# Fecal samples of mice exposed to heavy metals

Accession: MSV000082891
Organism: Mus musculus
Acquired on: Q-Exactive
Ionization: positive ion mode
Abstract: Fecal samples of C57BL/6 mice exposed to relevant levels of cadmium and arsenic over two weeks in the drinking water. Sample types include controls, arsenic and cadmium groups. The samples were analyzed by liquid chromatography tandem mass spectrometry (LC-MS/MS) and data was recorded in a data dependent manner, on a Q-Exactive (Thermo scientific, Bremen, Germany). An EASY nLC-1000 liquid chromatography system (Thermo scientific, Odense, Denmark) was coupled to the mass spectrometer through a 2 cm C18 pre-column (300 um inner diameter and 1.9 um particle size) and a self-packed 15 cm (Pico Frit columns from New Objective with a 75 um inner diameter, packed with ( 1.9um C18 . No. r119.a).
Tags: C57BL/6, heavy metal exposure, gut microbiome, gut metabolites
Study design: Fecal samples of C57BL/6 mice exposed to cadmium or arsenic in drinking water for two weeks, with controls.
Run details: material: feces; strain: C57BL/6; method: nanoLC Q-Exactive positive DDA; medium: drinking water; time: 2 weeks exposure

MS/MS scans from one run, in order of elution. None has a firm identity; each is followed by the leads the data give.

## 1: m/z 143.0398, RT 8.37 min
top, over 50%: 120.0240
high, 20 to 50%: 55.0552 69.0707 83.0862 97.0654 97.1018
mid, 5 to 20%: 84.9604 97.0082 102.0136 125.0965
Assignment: Low-mass fragments fit 97.0654 C6H9O+, 69.0707 C5H9+, 55.0552 C4H7+. No confident formula. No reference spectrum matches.

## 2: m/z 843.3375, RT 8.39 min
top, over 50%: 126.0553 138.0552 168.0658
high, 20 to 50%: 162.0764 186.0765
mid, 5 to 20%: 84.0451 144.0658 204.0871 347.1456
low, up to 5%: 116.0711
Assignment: Low-mass fragments fit 144.0658 C6H10NO3+, 84.0451 C4H6NO+. No confident formula. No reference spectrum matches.

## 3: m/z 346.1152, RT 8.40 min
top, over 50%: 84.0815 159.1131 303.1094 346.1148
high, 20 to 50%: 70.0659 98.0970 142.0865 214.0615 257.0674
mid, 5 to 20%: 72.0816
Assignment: Neutral losses: HNCO to 303.1094. Low-mass fragments fit 98.0970 C6H12N+, 84.0815 C5H10N+, 72.0816 C4H10N+, 70.0659 C4H8N+. Often a marker: 84.0815 (lysine or pipecolate immonium), 70.0659 (proline immonium); isomers are possible. No confident formula. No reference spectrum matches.

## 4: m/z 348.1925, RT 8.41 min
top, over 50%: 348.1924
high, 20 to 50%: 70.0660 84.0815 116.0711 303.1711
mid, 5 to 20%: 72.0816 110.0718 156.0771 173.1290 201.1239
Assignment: Neutral losses: CH3NO to 303.1711. Formula candidates: C18H26N3O4+ (score 0.58, explains 97%). If right, neutral C18H25N3O4, [M+H]+. Under C18H26N3O4+: peaks explained: 303.1711 C17H23N2O3+, 201.1239 C9H17N2O3+, 173.1290 C8H17N2O2+, 156.0771 C6H10N3O2+, 116.0711 C5H10NO2+, 110.0718 C5H8N3+, 84.0815 C5H10N+, 72.0816 C4H10N+, 70.0660 C4H8N+. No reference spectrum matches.

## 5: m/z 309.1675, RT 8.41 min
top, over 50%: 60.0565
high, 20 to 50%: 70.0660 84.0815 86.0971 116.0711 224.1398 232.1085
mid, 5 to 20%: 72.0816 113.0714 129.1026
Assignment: Low-mass fragments fit 116.0711 C5H10NO2+, 113.0714 C5H9N2O+, 86.0971 C5H12N+, 84.0815 C5H10N+, 72.0816 C4H10N+, 70.0660 C4H8N+. Often a marker: 86.0971 (leucine or isoleucine immonium), 84.0815 (lysine or pipecolate immonium), 70.0660 (proline immonium); isomers are possible. Formula candidates: C13H21N6O3+ (score 0.21, explains 97%). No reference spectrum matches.

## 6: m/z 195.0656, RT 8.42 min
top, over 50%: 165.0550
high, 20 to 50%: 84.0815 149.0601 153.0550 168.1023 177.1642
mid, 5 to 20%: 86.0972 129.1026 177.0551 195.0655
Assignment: Neutral losses: H2O to 177.0551, CH2O to 165.0550, C2H2O to 153.0550, CH2O2 to 149.0601. No confident formula. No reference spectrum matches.

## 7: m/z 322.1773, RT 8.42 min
top, over 50%: 60.0565 181.0974 [C9H13N2O2+]
high, 20 to 50%: 127.0869 [C6H11N2O+] 138.0916 [C8H12NO+] 168.0658 [C8H10NO3+] 185.0924 [C8H13N2O3+] 264.1347 [C13H18N3O3+ loss of C3H6O]
mid, 5 to 20%: 84.0815 [C5H10N+] 216.1136 [C12H14N3O+] 234.1241 [C12H16N3O2+ loss of C4H8O2]
Assignment: Ion formula probably C16H24N3O4+.

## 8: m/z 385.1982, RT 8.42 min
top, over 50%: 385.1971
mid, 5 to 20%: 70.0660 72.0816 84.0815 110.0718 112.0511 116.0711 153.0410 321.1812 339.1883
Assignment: Low-mass fragments fit 116.0711 C5H10NO2+, 84.0815 C5H10N+, 72.0816 C4H10N+, 70.0660 C4H8N+. Often a marker: 84.0815 (lysine or pipecolate immonium), 70.0660 (proline immonium); isomers are possible. No confident formula. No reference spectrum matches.

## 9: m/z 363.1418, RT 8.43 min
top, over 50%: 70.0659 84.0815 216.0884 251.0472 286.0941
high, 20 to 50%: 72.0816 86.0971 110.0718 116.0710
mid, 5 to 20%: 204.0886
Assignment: Low-mass fragments fit 116.0710 C5H10NO2+, 86.0971 C5H12N+, 84.0815 C5H10N+, 72.0816 C4H10N+, 70.0659 C4H8N+. Often a marker: 86.0971 (leucine or isoleucine immonium), 84.0815 (lysine or pipecolate immonium), 70.0659 (proline immonium); isomers are possible. No confident formula. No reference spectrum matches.

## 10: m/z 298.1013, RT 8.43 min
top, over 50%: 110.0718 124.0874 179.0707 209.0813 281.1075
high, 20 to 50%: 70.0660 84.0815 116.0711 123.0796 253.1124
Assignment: Low-mass fragments fit 116.0711 C5H10NO2+, 84.0815 C5H10N+, 70.0660 C4H8N+. Often a marker: 84.0815 (lysine or pipecolate immonium), 70.0660 (proline immonium); isomers are possible. No confident formula. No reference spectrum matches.

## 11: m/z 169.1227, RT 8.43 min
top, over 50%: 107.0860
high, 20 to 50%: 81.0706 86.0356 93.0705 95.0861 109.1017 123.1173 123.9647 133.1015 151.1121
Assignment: Neutral losses: H2O to 151.1121, 2 H2O to 133.1015, CH2O2 to 123.1173, C2H4O2 to 109.1017. Low-mass fragments fit 123.1173 C9H15+, 109.1017 C8H13+, 107.0860 C8H11+, 95.0861 C7H11+, 93.0705 C7H9+, 81.0706 C6H9+. No confident formula. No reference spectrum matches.

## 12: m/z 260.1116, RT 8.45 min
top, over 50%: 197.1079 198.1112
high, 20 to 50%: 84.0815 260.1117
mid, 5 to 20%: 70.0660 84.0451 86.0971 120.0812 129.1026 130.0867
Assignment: Ion formula probably C14H15N2O3+. What was isolated is the M+1 isotope of that ion.

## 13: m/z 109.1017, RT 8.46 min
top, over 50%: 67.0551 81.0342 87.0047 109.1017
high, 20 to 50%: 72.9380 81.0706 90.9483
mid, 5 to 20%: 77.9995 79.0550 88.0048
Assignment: Ion formula C8H13+; adduct and structure open. May be an in-source fragment.

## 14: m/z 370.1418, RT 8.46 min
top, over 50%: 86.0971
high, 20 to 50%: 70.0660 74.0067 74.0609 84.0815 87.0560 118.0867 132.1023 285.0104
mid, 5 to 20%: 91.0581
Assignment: Low-mass fragments fit 118.0867 C5H12NO2+, 87.0560 C3H7N2O+, 86.0971 C5H12N+, 84.0815 C5H10N+, 74.0609 C3H8NO+, 70.0660 C4H8N+. Often a marker: 86.0971 (leucine or isoleucine immonium), 84.0815 (lysine or pipecolate immonium), 70.0660 (proline immonium); isomers are possible. No confident formula. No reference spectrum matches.

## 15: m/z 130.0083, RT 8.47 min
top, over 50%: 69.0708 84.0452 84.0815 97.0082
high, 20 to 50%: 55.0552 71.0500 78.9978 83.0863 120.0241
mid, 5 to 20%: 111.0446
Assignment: No confident formula. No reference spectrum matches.

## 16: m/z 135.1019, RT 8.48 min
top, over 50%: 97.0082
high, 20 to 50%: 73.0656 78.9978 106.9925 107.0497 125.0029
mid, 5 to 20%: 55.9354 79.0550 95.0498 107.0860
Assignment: Ion C6H15O3+, likely [M+H]+ of C6H14O3; structure open. Some main peaks are unassigned, so the spectrum may be mixed.

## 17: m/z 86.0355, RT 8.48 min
top, over 50%: 69.0092 [C2HN2O+ loss of NH3] 86.0356 [C2H4N3O+ precursor]
low, up to 5%: 69.0344
Assignment: Ion formula probably C2H4N3O+.

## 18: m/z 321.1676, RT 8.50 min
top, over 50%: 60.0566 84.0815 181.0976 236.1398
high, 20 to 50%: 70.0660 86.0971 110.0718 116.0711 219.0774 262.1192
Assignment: Low-mass fragments fit 116.0711 C5H10NO2+, 86.0971 C5H12N+, 84.0815 C5H10N+, 70.0660 C4H8N+. Often a marker: 86.0971 (leucine or isoleucine immonium), 84.0815 (lysine or pipecolate immonium), 70.0660 (proline immonium); isomers are possible. No confident formula. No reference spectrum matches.

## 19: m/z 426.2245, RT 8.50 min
top, over 50%: 426.2249 [C20H32N3O7+ precursor]
mid, 5 to 20%: 70.0660 [C4H8N+] 72.0816 [C4H10N+] 84.0815 [C5H10N+] 86.0972 [C5H12N+] 110.0718 [C5H8N3+] 116.0711 [C5H10NO2+] 129.1026 [C6H13N2O+] 362.2086 [C19H28N3O4+ loss of CH2O2 + H2O] 380.2193 [C19H30N3O5+ loss of CH2O2]
Assignment: Ion C20H32N3O7+, likely [M+H]+ of C20H31N3O7; structure open.

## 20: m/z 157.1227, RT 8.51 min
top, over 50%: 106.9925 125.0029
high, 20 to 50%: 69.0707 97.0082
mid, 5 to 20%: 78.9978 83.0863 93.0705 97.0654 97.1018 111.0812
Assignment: Ion C9H17O2+, likely [M+H]+ of C9H16O2; structure open. Some main peaks are unassigned, so the spectrum may be mixed.

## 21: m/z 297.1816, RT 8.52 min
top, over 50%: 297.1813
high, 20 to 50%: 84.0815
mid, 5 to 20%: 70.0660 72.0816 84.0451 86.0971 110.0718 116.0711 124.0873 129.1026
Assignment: Low-mass fragments fit 124.0873 C6H10N3+, 116.0711 C5H10NO2+, 86.0971 C5H12N+, 84.0815 C5H10N+, 84.0451 C4H6NO+, 72.0816 C4H10N+, 70.0660 C4H8N+. Often a marker: 86.0971 (leucine or isoleucine immonium), 84.0815 (lysine or pipecolate immonium), 84.0451 (glutamate or glutamine fragment); isomers are possible. No confident formula. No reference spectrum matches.

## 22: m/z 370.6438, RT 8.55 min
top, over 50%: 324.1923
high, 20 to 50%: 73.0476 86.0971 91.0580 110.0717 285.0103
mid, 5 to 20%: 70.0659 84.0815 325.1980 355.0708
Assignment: Reads as siloxane background ion. This scan alone may not settle the call.

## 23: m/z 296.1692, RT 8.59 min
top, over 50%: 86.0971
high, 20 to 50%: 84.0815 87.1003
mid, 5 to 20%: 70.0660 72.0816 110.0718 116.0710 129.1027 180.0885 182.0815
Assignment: Low-mass fragments fit 116.0710 C5H10NO2+, 86.0971 C5H12N+, 84.0815 C5H10N+, 72.0816 C4H10N+, 70.0660 C4H8N+. Often a marker: 86.0971 (leucine or isoleucine immonium), 84.0815 (lysine or pipecolate immonium); isomers are possible. No confident formula. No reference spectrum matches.

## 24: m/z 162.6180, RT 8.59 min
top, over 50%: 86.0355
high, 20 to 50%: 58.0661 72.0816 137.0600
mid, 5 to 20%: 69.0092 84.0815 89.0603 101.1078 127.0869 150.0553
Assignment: No confident formula. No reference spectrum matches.

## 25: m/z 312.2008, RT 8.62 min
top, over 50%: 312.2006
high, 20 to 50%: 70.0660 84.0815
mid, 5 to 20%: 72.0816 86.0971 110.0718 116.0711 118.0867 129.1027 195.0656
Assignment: Low-mass fragments fit 118.0867 C5H12NO2+, 116.0711 C5H10NO2+, 86.0971 C5H12N+, 84.0815 C5H10N+, 72.0816 C4H10N+, 70.0660 C4H8N+. Often a marker: 86.0971 (leucine or isoleucine immonium), 84.0815 (lysine or pipecolate immonium), 70.0660 (proline immonium); isomers are possible. No confident formula. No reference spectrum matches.

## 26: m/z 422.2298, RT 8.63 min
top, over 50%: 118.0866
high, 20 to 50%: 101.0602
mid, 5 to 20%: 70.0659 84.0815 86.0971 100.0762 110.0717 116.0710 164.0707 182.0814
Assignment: Low-mass fragments fit 118.0866 C5H12NO2+, 116.0710 C5H10NO2+, 100.0762 C5H10NO+, 86.0971 C5H12N+, 84.0815 C5H10N+, 70.0659 C4H8N+. Often a marker: 70.0659 (proline immonium); isomers are possible. Formula candidates: C21H32N3O6+ (score 0.11, explains 97%). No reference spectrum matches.

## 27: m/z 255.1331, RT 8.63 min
top, over 50%: 84.0815 [C5H10N+] 112.1126 [C7H14N+] 129.1391 [C7H17N2+] 238.0829
high, 20 to 50%: 70.0660 [C4H8N+] 72.0816 [C4H10N+] 110.0719 162.0223 164.0379 203.2236
Assignment: Ion formula probably C10H20N2NaO4+. The call may need more than this one scan.

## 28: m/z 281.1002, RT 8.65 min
top, over 50%: 136.0620 [C5H6N5+] 162.0412 [C6H4N5O+]
mid, 5 to 20%: 70.0660 [C4H8N+] 84.0815 [C5H10N+] 120.0659 [C4H10NO3+] 281.1004 [C10H13N6O4+ precursor]
low, up to 5%: 110.0718 [C5H8N3+]
Assignment: Tentatively 3-hydroxy-2-(7H-purin-6-ylcarbamoylamino)butanoic acid, CC(O)C(NC(=O)Nc1ncnc2nc[nH]c12)C(=O)O (C10H12N6O4, [M+H]+).
Possible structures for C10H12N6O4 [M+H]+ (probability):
  3-hydroxy-2-(7H-purin-6-ylcarbamoylamino)butanoic acid, CC(O)C(NC(=O)Nc1ncnc2nc[nH]c12)C(=O)O, p=0.66
  something else, p=0.34

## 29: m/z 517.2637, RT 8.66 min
top, over 50%: 173.0561 [C6H9N2O4+] 244.0931 [C9H14N3O5+]
high, 20 to 50%: 70.0660 [C4H8N+] 72.0816 [C4H10N+] 84.0815 [C5H10N+] 86.0971 [C5H12N+]
mid, 5 to 20%: 110.0718 [C5H8N3+] 116.0711 [C5H10NO2+] 199.0717 [C8H11N2O4+] 315.1311 [C12H19N4O6+]
Assignment: Ion C21H37N6O9+, likely [M+H]+ of C21H36N6O9; structure open.

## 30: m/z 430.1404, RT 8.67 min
top, over 50%: 136.0620 [C5H6N5+]
high, 20 to 50%: 145.0320 [C6H9O2S+] 163.0425 [C6H11O3S+]
mid, 5 to 20%: 61.0115 [C2H5S+] 97.0290 [C5H5O2+] 298.0974 [C11H16N5O3S+]
low, up to 5%: 70.0660 [C4H8N+] 75.0271 86.0971 114.0667
Assignment: Ion C16H24N5O7S+, likely [M+H]+ of C16H23N5O7S; structure open. Likely class: 5'-deoxyribonucleosides.
Possible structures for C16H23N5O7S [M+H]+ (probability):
  CSCC1OC(n2cnc3c(NC4OC(CO)C(O)C4O)ncnc32)C(O)C1O (in silico), p=0.20
  something else, p=0.80

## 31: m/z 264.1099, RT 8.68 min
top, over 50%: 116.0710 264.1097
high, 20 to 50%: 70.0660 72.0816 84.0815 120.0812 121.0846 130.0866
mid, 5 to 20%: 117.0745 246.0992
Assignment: Neutral losses: H2O to 246.0992. Low-mass fragments fit 120.0812 C8H10N+, 116.0710 C5H10NO2+, 84.0815 C5H10N+, 72.0816 C4H10N+, 70.0660 C4H8N+. Often a marker: 120.0812 (phenylalanine immonium), 84.0815 (lysine or pipecolate immonium), 70.0660 (proline immonium); isomers are possible. No confident formula. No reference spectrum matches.

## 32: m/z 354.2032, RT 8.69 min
top, over 50%: 354.2032 [C17H28N3O5+ precursor]
high, 20 to 50%: 70.0660 [C4H8N+] 84.0815 [C5H10N+] 308.1977 [C16H26N3O3+ loss of CH2O2]
mid, 5 to 20%: 72.0816 [C4H10N+] 86.0971 [C5H12N+] 110.0718 [C5H8N3+] 116.0711 [C5H10NO2+] 128.0711 [C6H10NO2+] 130.0867 [C6H12NO2+]
Assignment: Ion formula probably C17H28N3O5+. This scan alone may not settle the call.

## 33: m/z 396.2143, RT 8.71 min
top, over 50%: 396.2138 [C19H30N3O6+ precursor]
high, 20 to 50%: 70.0660 [C4H8N+] 84.0815 [C5H10N+] 187.1446 [C9H19N2O2+]
mid, 5 to 20%: 72.0816 [C4H10N+] 86.0971 [C5H12N+] 110.0718 [C5H8N3+] 116.0711 [C5H10NO2+] 129.1026 [C6H13N2O+] 130.0867 [C6H12NO2+]
Assignment: Ion C19H30N3O6+, likely [M+H]+ of C19H29N3O6; structure open.

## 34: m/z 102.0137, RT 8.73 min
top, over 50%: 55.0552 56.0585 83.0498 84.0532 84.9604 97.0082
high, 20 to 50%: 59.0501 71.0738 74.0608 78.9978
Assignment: No confident formula. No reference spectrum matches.
